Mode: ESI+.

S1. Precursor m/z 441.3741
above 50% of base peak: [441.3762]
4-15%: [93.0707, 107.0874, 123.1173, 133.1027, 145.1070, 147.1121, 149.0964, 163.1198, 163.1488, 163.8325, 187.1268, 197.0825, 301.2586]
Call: Composition C30H49O2+; not identified further. Retention 469 s.

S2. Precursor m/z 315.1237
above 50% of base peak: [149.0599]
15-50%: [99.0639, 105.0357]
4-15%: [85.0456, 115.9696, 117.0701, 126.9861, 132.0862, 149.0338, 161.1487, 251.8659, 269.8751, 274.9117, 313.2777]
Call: Likely Diethylene glycol dibenzoate, O=C(OCCOCCOC(=O)c1ccccc1)c1ccccc1 (C18H18O5, [M+H]+). Retention 457 s.
Chance of each structure for C18H18O5 [M+H]+: Diethylene glycol dibenzoate, O=C(OCCOCCOC(=O)c1ccccc1)c1ccccc1: 77%; none of these: 23%

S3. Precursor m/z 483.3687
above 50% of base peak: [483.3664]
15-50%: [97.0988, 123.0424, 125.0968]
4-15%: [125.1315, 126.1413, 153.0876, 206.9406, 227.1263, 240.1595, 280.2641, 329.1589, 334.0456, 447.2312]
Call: By mass alone: 125.0968 C8H13O+. Retention 450 s.

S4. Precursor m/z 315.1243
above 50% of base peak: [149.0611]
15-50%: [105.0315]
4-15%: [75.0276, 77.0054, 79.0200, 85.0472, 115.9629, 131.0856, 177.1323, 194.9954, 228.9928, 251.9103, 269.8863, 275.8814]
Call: Tentatively Diethylene glycol dibenzoate, O=C(OCCOCCOC(=O)c1ccccc1)c1ccccc1 or a related isomer (C18H18O5, [M+H]+). A better scan would help confirm this. Retention 460 s.
Chance of each structure for C18H18O5 [M+H]+: Diethylene glycol dibenzoate, O=C(OCCOCCOC(=O)c1ccccc1)c1ccccc1: 36%; none of these: 64%

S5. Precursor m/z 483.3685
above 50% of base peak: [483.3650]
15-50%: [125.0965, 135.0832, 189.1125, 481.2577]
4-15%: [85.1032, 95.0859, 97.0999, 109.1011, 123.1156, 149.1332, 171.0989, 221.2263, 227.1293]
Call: By mass alone: 149.1332 C11H17+, 109.1011 C8H13+, 95.0859 C7H11+. Retention 448 s.

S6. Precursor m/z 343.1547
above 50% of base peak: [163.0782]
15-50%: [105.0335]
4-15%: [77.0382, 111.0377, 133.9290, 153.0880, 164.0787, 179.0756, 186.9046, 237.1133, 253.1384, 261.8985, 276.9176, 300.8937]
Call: Composition C20H23O5+; not identified further. A better scan would help confirm this. Much of the strong signal is not assigned to this ion. Retention 463 s.

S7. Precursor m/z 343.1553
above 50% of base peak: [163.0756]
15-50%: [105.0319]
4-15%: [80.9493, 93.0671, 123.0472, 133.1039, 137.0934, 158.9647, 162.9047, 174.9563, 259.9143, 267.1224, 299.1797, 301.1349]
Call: [M+H]+ of C20H22O5; best candidate, uncertain: Di(propylene glycol) dibenzoate, CC(COCC(C)OC(=O)c1ccccc1)OC(=O)c1ccccc1. Retention 463 s.
Chance of each structure for C20H22O5 [M+H]+: Di(propylene glycol) dibenzoate, CC(COCC(C)OC(=O)c1ccccc1)OC(=O)c1ccccc1: 52%; 3-(3-benzoyloxypropoxy)propyl benzoate, O=C(OCCCOCCCOC(=O)c1ccccc1)c1ccccc1: 7%; 2-(2-benzoyloxypropoxy)propyl benzoate, CC(COC(=O)c1ccccc1)OCC(C)OC(=O)c1ccccc1: 6%; none of these: 35%

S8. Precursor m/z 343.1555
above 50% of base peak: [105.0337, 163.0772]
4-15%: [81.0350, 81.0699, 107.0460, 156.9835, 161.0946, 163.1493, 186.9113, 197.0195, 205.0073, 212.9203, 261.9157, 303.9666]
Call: Tentative composition C20H23O5+. Much of the strong signal is not assigned to this ion. Retention 465 s.

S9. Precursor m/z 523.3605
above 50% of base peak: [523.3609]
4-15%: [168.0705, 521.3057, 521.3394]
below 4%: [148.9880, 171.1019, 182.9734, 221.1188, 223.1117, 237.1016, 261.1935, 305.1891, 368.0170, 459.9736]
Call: Tentative composition C28H52NaO7+. A better scan would help confirm this. Retention 448 s.

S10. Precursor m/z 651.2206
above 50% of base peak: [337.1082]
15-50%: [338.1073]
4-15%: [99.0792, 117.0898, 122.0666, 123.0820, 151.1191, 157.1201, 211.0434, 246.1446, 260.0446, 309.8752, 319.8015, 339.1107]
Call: Tentative composition C36H36NaO10+. Retention 452 s.

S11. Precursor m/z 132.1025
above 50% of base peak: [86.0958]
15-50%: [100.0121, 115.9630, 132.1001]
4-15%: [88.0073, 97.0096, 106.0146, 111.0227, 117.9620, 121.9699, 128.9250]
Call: Tentatively Leucine, CC(C)CC(N)C(=O)O or a related isomer (C6H13NO2, [M+H]+). Likely class: Carboxylic acids and derivatives. Retention 449 s.
Chance of each structure for C6H13NO2 [M+H]+: Leucine, CC(C)CC(N)C(=O)O: 50%; Isoleucine, CCC(C)C(N)C(=O)O: 7%; none of these: 43%

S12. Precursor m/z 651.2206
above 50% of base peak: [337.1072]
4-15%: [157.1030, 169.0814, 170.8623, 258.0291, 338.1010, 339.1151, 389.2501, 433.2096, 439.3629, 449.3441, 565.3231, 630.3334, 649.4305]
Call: Tentative composition C36H36NaO10+. Retention 449 s.

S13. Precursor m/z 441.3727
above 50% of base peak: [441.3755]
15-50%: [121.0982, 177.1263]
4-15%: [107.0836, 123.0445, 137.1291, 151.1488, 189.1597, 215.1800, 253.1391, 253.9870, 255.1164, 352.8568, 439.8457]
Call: Tentative composition C30H49O2+. Retention 467 s.

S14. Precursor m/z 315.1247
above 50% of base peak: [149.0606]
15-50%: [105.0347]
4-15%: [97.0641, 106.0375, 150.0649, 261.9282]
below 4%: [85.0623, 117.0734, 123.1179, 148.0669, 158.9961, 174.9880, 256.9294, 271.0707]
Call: [M+H]+ of C18H18O5; best candidate, uncertain: Diethylene glycol dibenzoate, O=C(OCCOCCOC(=O)c1ccccc1)c1ccccc1. A better scan would help confirm this. Retention 459 s.
Chance of each structure for C18H18O5 [M+H]+: Diethylene glycol dibenzoate, O=C(OCCOCCOC(=O)c1ccccc1)c1ccccc1: 52%; none of these: 48%

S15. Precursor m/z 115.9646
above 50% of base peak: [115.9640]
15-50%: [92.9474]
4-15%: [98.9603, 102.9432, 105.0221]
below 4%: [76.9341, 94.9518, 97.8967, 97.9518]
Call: Reads as inorganic or metal-containing ion. Retention 468 s.

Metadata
Sample origin: Homo sapiens
Instrument: maXis
Preparation in this study: Stool extracted with ethanol/methanol, diluted 2x, injected in 50% MeOH. Bruker maXis Impact, C18 reversed-phase UHPLC, positive-mode LC-MS/MS.
Sample: clinical group: born by C-section; material: stool; treatment: antibiotic use within <1 week; extract: 90% EtOH
Project: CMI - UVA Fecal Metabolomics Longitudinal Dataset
